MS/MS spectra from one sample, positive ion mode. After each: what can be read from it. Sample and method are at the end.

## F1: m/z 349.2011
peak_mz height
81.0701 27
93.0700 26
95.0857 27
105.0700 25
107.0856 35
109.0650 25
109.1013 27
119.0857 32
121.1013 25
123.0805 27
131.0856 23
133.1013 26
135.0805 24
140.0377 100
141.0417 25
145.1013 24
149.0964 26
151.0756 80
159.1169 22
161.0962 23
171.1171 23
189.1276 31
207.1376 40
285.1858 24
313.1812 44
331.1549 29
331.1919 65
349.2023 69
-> Ion C20H29O5+, likely [M+H]+ of C20H28O5; structure open. Estimated probability 0.86. tR 7.5 min.
Peak formulas, by exact mass: 81.0701: C6H9+; 93.0700: C7H9+; 95.0857: C7H11+; 105.0700: C8H9+; 107.0856: C8H11+; 109.0650: C7H9O+; 109.1013: C8H13+; 119.0857: C9H11+; 121.1013: C9H13+; 123.0805: C8H11O+; 131.0856: C10H11+; 133.1013: C10H13+; 135.0805: C9H11O+; 145.1013: C11H13+; 149.0964: C10H13O+; 151.0756: C9H11O2+; 159.1169: C12H15+; 161.0962: C11H13O+; 171.1171: C13H15+; 189.1276: C13H17O+; 207.1376: C13H19O2+; 285.1858: C19H25O2+ loss of CH2O2 + H2O; 349.2023: precursor

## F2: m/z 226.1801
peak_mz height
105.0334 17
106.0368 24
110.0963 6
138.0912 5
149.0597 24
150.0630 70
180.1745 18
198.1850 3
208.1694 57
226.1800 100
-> Ion formula C13H24NO2+; adduct and structure open. This scan alone may not settle the call. tR 7.6 min.

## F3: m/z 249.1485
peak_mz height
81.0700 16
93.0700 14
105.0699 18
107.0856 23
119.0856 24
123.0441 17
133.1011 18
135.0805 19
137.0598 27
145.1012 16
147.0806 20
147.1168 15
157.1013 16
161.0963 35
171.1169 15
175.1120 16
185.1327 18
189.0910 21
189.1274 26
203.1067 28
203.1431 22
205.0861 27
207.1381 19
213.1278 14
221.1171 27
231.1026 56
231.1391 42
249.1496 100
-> Ion formula C15H21O3+; adduct and structure open. Estimated probability 1.00. tR 7.6 min.
Peak formulas, by exact mass: 81.0700: C6H9+; 93.0700: C7H9+; 105.0699: C8H9+; 107.0856: C8H11+; 119.0856: C9H11+; 123.0441: C7H7O2+; 133.1011: C10H13+; 135.0805: C9H11O+; 137.0598: C8H9O2+; 145.1012: C11H13+; 147.0806: C10H11O+; 147.1168: C11H15+; 157.1013: C12H13+ loss of C3H8O3; 161.0963: C11H13O+ loss of C4H8O2; 171.1169: C13H15+ loss of C2H6O3; 175.1120: C12H15O+ loss of C3H6O2; 185.1327: C14H17+ loss of CH2O2 + H2O; 189.0910: C12H13O2+ loss of C3H8O; 189.1274: C13H17O+ loss of C2H4O2; 203.1067: C13H15O2+ loss of C2H6O; 203.1431: C14H19O+ loss of CH2O2; 205.0861: C12H13O3+ loss of C3H8; 207.1381: C13H19O2+ loss of C2H2O; 213.1278: C15H17O+ loss of 2 H2O; 221.1171: C13H17O3+ loss of C2H4; 231.1391: C15H19O2+ loss of H2O; 249.1496: precursor

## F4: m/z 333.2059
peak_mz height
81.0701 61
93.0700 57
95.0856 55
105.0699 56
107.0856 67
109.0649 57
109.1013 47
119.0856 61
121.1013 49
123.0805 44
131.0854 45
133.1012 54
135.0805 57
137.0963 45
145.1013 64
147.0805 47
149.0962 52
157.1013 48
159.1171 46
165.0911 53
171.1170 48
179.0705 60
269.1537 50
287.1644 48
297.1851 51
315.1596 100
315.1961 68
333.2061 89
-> Ion formula C20H29O4+; adduct and structure open. Estimated probability 1.00. tR 7.6 min.
Peak formulas, by exact mass: 81.0701: C6H9+; 93.0700: C7H9+; 95.0856: C7H11+; 105.0699: C8H9+; 107.0856: C8H11+; 109.0649: C7H9O+; 109.1013: C8H13+; 119.0856: C9H11+; 121.1013: C9H13+; 123.0805: C8H11O+; 131.0854: C10H11+; 133.1012: C10H13+; 135.0805: C9H11O+; 137.0963: C9H13O+; 145.1013: C11H13+; 147.0805: C10H11O+; 149.0962: C10H13O+; 157.1013: C12H13+; 159.1171: C12H15+; 165.0911: C10H13O2+; 171.1170: C13H15+; 179.0705: C10H11O3+; 269.1537: C18H21O2+ loss of C2H8O2; 287.1644: C18H23O3+ loss of C2H6O; 297.1851: C20H25O2+ loss of 2 H2O; 315.1961: C20H27O3+ loss of H2O; 333.2061: precursor

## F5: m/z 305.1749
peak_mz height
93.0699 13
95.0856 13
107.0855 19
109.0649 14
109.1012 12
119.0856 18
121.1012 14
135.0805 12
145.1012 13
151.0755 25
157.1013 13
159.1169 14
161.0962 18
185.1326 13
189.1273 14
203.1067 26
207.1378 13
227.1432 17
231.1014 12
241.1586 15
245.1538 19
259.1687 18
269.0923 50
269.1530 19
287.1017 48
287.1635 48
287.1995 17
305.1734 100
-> Ion formula C18H25O4+; adduct and structure open. Estimated probability 1.00. tR 7.7 min.
Peak formulas, by exact mass: 93.0699: C7H9+; 95.0856: C7H11+; 107.0855: C8H11+; 109.0649: C7H9O+; 109.1012: C8H13+; 119.0856: C9H11+; 121.1012: C9H13+; 135.0805: C9H11O+; 145.1012: C11H13+; 151.0755: C9H11O2+; 157.1013: C12H13+; 159.1169: C12H15+; 161.0962: C11H13O+; 185.1326: C14H17+; 189.1273: C13H17O+; 203.1067: C13H15O2+; 207.1378: C13H19O2+ loss of C5H6O2; 227.1432: C16H19O+ loss of C2H6O3; 231.1014: C14H15O3+ loss of C4H10O; 241.1586: C17H21O+ loss of CH2O2 + H2O; 245.1538: C16H21O2+ loss of C2H4O2; 259.1687: C17H23O2+ loss of CH2O2; 269.1530: C18H21O2+ loss of 2 H2O; 287.1635: C18H23O3+ loss of H2O; 305.1734: precursor

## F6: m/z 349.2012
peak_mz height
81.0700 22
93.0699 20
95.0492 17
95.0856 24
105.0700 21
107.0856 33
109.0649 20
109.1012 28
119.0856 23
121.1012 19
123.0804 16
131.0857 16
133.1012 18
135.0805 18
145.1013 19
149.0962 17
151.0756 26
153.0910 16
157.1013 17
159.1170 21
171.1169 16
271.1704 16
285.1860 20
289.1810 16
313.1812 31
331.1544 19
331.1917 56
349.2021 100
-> Ion C20H29O5+, likely [M+H]+ of C20H28O5; structure open. Estimated probability 0.87. tR 7.7 min.
Peak formulas, by exact mass: 81.0700: C6H9+; 93.0699: C7H9+; 95.0492: C6H7O+; 95.0856: C7H11+; 105.0700: C8H9+; 107.0856: C8H11+; 109.0649: C7H9O+; 109.1012: C8H13+; 119.0856: C9H11+; 121.1012: C9H13+; 123.0804: C8H11O+; 131.0857: C10H11+; 133.1012: C10H13+; 135.0805: C9H11O+; 145.1013: C11H13+; 149.0962: C10H13O+; 151.0756: C9H11O2+; 153.0910: C9H13O2+; 157.1013: C12H13+; 159.1170: C12H15+; 171.1169: C13H15+; 271.1704: C18H23O2+ loss of C2H6O3; 285.1860: C19H25O2+ loss of CH2O2 + H2O; 289.1810: C18H25O3+ loss of C2H4O2; 349.2021: precursor

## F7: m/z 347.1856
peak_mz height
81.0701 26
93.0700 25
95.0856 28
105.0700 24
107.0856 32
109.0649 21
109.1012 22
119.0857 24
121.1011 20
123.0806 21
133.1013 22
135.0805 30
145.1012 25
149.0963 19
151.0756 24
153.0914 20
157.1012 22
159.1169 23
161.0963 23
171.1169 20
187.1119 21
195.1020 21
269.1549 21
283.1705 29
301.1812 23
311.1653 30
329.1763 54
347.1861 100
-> Ion formula C20H27O5+; adduct and structure open. Estimated probability 1.00. tR 7.7 min.
Peak formulas, by exact mass: 81.0701: C6H9+; 93.0700: C7H9+; 95.0856: C7H11+; 105.0700: C8H9+; 107.0856: C8H11+; 109.0649: C7H9O+; 109.1012: C8H13+; 119.0857: C9H11+; 121.1011: C9H13+; 123.0806: C8H11O+; 133.1013: C10H13+; 135.0805: C9H11O+; 145.1012: C11H13+; 149.0963: C10H13O+; 151.0756: C9H11O2+; 153.0914: C9H13O2+; 157.1012: C12H13+; 159.1169: C12H15+; 161.0963: C11H13O+; 171.1169: C13H15+; 187.1119: C13H15O+; 195.1020: C11H15O3+; 311.1653: C20H23O3+ loss of 2 H2O; 347.1861: precursor

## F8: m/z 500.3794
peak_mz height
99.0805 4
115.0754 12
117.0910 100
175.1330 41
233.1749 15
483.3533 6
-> [M+NH4]+ of C24H50O9, probably PPG (8), CC(O)COC(C)COC(C)COC(C)COC(C)COC(C)COC(C)COC(C)CO. Class: Organooxygen compounds. Estimated probability 0.77. tR 7.9 min.
Peak formulas, by exact mass: 99.0805: C6H11O+; 115.0754: C6H11O2+; 117.0910: C6H13O2+; 175.1330: C9H19O3+; 233.1749: C12H25O4+; 483.3533: C24H51O9+ loss of NH3
Candidates for C24H50O9 [M+NH4]+, with the chance of each: PPG (8), CC(O)COC(C)COC(C)COC(C)COC(C)COC(C)COC(C)COC(C)CO (77%); OCCCOCCCOCCCOCCCOCCCOCCCOCCCOCCCO (5%); CC(O)COC(C)COC(C)COC(C)COCC(C)OCC(C)OCC(C)OCC(C)O (4%); other (14%)

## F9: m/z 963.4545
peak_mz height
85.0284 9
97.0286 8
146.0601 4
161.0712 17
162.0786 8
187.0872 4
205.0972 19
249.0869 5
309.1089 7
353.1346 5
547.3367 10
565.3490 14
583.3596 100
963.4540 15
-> By mass alone: 97.0286 C5H5O2+, 85.0284 C4H5O2+. tR 7.9 min.

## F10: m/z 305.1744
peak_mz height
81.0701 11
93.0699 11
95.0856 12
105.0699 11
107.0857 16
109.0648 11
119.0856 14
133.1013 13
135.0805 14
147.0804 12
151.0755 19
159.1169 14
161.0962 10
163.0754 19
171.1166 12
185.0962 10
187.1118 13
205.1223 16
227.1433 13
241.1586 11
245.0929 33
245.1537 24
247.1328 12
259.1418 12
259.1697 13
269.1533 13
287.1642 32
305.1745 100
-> Ion formula C18H25O4+; adduct and structure open. Estimated probability 1.00. tR 7.9 min.
Peak formulas, by exact mass: 81.0701: C6H9+; 93.0699: C7H9+; 95.0856: C7H11+; 105.0699: C8H9+; 107.0857: C8H11+; 109.0648: C7H9O+; 119.0856: C9H11+; 133.1013: C10H13+; 135.0805: C9H11O+; 147.0804: C10H11O+; 151.0755: C9H11O2+; 159.1169: C12H15+; 161.0962: C11H13O+; 163.0754: C10H11O2+; 171.1166: C13H15+; 185.0962: C13H13O+; 187.1118: C13H15O+; 205.1223: C13H17O2+; 227.1433: C16H19O+ loss of C2H6O3; 241.1586: C17H21O+ loss of CH2O2 + H2O; 245.1537: C16H21O2+ loss of C2H4O2; 247.1328: C15H19O3+ loss of C3H6O; 259.1697: C17H23O2+ loss of CH2O2; 269.1533: C18H21O2+ loss of 2 H2O; 287.1642: C18H23O3+ loss of H2O; 305.1745: precursor

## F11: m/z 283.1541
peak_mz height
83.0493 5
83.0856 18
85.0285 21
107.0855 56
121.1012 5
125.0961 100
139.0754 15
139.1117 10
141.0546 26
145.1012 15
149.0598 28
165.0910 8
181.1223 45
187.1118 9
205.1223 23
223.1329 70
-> Ion C15H23O5+, likely [M+H]+ of C15H22O5; structure open. Estimated probability 0.89. tR 8.0 min.
Peak formulas, by exact mass: 83.0493: C5H7O+; 83.0856: C6H11+; 85.0285: C4H5O2+; 107.0855: C8H11+; 121.1012: C9H13+; 125.0961: C8H13O+; 139.0754: C8H11O2+; 139.1117: C9H15O+; 141.0546: C7H9O3+; 145.1012: C11H13+; 149.0598: C9H9O2+; 165.0910: C10H13O2+; 181.1223: C11H17O2+; 187.1118: C13H15O+ loss of C2H8O4; 205.1223: C13H17O2+ loss of C2H6O3; 223.1329: C13H19O3+ loss of C2H4O2

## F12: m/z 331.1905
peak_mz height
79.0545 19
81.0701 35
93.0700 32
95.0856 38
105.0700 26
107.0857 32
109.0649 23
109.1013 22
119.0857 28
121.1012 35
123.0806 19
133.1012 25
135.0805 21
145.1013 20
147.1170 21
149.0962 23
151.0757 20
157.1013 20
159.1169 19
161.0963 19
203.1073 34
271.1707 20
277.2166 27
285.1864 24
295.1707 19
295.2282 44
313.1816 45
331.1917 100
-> Ion formula C20H27O4+; adduct and structure open. Estimated probability 1.00. tR 8.2 min.
Peak formulas, by exact mass: 79.0545: C6H7+; 81.0701: C6H9+; 93.0700: C7H9+; 95.0856: C7H11+; 105.0700: C8H9+; 107.0857: C8H11+; 109.0649: C7H9O+; 109.1013: C8H13+; 119.0857: C9H11+; 121.1012: C9H13+; 123.0806: C8H11O+; 133.1012: C10H13+; 135.0805: C9H11O+; 145.1013: C11H13+; 147.1170: C11H15+; 149.0962: C10H13O+; 151.0757: C9H11O2+; 157.1013: C12H13+; 159.1169: C12H15+; 161.0963: C11H13O+; 203.1073: C13H15O2+; 331.1917: precursor

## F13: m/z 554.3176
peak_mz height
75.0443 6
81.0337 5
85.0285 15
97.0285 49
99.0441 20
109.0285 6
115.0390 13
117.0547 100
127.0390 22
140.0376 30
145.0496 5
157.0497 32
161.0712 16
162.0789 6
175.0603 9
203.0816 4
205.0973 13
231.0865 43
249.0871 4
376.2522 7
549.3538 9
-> Best ion formula, uncertain: C25H48NO12+. This ion alone may not settle the call. Estimated probability 0.55. tR 8.2 min.
Peak formulas, by exact mass: 75.0443: C3H7O2+; 81.0337: C5H5O+; 85.0285: C4H5O2+; 97.0285: C5H5O2+; 99.0441: C5H7O2+; 109.0285: C6H5O2+; 115.0390: C5H7O3+; 117.0547: C5H9O3+; 127.0390: C6H7O3+; 145.0496: C6H9O4+; 157.0497: C7H9O4+; 175.0603: C7H11O5+; 231.0865: C10H15O6+

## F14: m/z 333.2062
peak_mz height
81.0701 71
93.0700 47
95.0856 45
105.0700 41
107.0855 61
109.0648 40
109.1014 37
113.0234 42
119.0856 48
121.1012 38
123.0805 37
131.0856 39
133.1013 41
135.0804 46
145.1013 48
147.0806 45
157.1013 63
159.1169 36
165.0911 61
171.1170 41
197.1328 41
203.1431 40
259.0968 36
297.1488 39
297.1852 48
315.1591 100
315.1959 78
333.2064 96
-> Ion formula C20H29O4+; adduct and structure open. Estimated probability 1.00. tR 8.3 min.
Peak formulas, by exact mass: 81.0701: C6H9+; 93.0700: C7H9+; 95.0856: C7H11+; 105.0700: C8H9+; 107.0855: C8H11+; 109.0648: C7H9O+; 109.1014: C8H13+; 113.0234: C5H5O3+; 119.0856: C9H11+; 121.1012: C9H13+; 123.0805: C8H11O+; 131.0856: C10H11+; 133.1013: C10H13+; 135.0804: C9H11O+; 145.1013: C11H13+; 147.0806: C10H11O+; 157.1013: C12H13+; 159.1169: C12H15+; 165.0911: C10H13O2+; 171.1170: C13H15+; 197.1328: C15H17+; 203.1431: C14H19O+; 297.1852: C20H25O2+ loss of 2 H2O; 315.1959: C20H27O3+ loss of H2O; 333.2064: precursor

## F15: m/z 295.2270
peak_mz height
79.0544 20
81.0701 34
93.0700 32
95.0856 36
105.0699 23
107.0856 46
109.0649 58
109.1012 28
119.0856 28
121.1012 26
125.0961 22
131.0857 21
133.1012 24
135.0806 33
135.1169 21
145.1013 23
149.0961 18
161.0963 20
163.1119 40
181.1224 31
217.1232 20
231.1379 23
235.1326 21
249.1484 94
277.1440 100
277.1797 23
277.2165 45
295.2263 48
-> Ion formula C18H31O3+; adduct and structure open. Estimated probability 0.99. tR 8.4 min.
Peak formulas, by exact mass: 79.0544: C6H7+; 81.0701: C6H9+; 93.0700: C7H9+; 95.0856: C7H11+; 105.0699: C8H9+; 107.0856: C8H11+; 109.0649: C7H9O+; 109.1012: C8H13+; 119.0856: C9H11+; 121.1012: C9H13+; 125.0961: C8H13O+; 131.0857: C10H11+; 133.1012: C10H13+; 135.0806: C9H11O+; 135.1169: C10H15+; 145.1013: C11H13+; 149.0961: C10H13O+; 161.0963: C11H13O+; 163.1119: C11H15O+; 181.1224: C11H17O2+; 277.2165: C18H29O2+ loss of H2O; 295.2263: precursor

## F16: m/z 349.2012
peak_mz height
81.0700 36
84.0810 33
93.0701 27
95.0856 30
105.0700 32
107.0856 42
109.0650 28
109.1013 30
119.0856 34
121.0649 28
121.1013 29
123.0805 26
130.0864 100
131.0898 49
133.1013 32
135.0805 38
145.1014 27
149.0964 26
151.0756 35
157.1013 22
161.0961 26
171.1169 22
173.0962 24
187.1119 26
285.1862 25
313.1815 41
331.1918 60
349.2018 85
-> Mass differences fit H2O to 331.1918, CH2O2 + H2O to 285.1862. By mass alone: 171.1169 C13H15+, 157.1013 C12H13+, 151.0756 C9H11O2+, 149.0964 C10H13O+, 145.1014 C11H13+, 135.0805 C9H11O+, 133.1013 C10H13+, 130.0864 C6H12NO2+, 123.0805 C8H11O+, 121.1013 C9H13+, 121.0649 C8H9O+, 119.0856 C9H11+, 109.1013 C8H13+, 109.0650 C7H9O+, 107.0856 C8H11+, 105.0700 C8H9+, 95.0856 C7H11+, 93.0701 C7H9+, 84.0810 C5H10N+, 81.0700 C6H9+. tR 8.4 min.

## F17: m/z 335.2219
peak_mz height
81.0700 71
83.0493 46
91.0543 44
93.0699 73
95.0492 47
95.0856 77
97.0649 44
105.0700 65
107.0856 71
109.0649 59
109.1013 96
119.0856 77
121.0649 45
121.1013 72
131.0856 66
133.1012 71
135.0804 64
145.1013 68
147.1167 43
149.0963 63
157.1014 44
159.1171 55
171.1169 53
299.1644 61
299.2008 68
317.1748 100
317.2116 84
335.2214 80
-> Ion C20H31O4+, likely [M+H]+ of C20H30O4; structure open. Estimated probability 0.84. tR 8.5 min.
Peak formulas, by exact mass: 81.0700: C6H9+; 83.0493: C5H7O+; 91.0543: C7H7+; 93.0699: C7H9+; 95.0492: C6H7O+; 95.0856: C7H11+; 97.0649: C6H9O+; 105.0700: C8H9+; 107.0856: C8H11+; 109.0649: C7H9O+; 109.1013: C8H13+; 119.0856: C9H11+; 121.0649: C8H9O+; 121.1013: C9H13+; 131.0856: C10H11+; 133.1012: C10H13+; 135.0804: C9H11O+; 145.1013: C11H13+; 147.1167: C11H15+; 149.0963: C10H13O+; 157.1014: C12H13+; 159.1171: C12H15+; 171.1169: C13H15+; 299.2008: C20H27O2+ loss of 2 H2O; 317.2116: C20H29O3+ loss of H2O; 335.2214: precursor
Candidates for C20H30O4 [M+H]+, with the chance of each: trochelioid B, CC1=CCCC(C)(O)C(O)CCC(C)=CC2OC(=O)C(C)=C2CC1 (6%); Stachatranone C, CC1=CC(O)C(O)C(C)=CCC2(C)OC(=O)C=C(C(C)C)C2CC1 (5%); C=C1CCC2(O)C(=C)COC2C=C(C)CCC(O)C2(C)CCC1O2 (4%); C=C1CCC2(O)C(=C)COC2C=C(C)CCC2OC1CCC2(C)O (4%); other (81%)

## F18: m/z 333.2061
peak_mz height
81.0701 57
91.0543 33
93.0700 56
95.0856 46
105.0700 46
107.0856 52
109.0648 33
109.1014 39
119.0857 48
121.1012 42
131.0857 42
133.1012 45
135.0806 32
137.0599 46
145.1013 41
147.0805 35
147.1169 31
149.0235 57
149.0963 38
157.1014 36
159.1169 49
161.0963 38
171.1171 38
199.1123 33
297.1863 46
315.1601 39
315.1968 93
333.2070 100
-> Ion formula C20H29O4+; adduct and structure open. Estimated probability 1.00. tR 8.6 min.
Peak formulas, by exact mass: 81.0701: C6H9+; 91.0543: C7H7+; 93.0700: C7H9+; 95.0856: C7H11+; 105.0700: C8H9+; 107.0856: C8H11+; 109.0648: C7H9O+; 109.1014: C8H13+; 119.0857: C9H11+; 121.1012: C9H13+; 131.0857: C10H11+; 133.1012: C10H13+; 135.0806: C9H11O+; 137.0599: C8H9O2+; 145.1013: C11H13+; 147.0805: C10H11O+; 147.1169: C11H15+; 149.0235: C8H5O3+; 149.0963: C10H13O+; 157.1014: C12H13+; 159.1169: C12H15+; 161.0963: C11H13O+; 171.1171: C13H15+; 199.1123: C14H15O+; 333.2070: precursor

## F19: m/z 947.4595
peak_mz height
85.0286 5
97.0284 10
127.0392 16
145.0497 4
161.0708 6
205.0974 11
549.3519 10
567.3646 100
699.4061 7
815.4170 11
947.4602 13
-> Mass differences fit C5H8O4 to 815.4170. By mass alone: 161.0708 C9H9N2O+, 127.0392 C6H7O3+, 97.0284 C5H5O2+. tR 8.7 min.

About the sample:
Source given for the study: environmental samples
Acquired on: Q Exactive
Preparation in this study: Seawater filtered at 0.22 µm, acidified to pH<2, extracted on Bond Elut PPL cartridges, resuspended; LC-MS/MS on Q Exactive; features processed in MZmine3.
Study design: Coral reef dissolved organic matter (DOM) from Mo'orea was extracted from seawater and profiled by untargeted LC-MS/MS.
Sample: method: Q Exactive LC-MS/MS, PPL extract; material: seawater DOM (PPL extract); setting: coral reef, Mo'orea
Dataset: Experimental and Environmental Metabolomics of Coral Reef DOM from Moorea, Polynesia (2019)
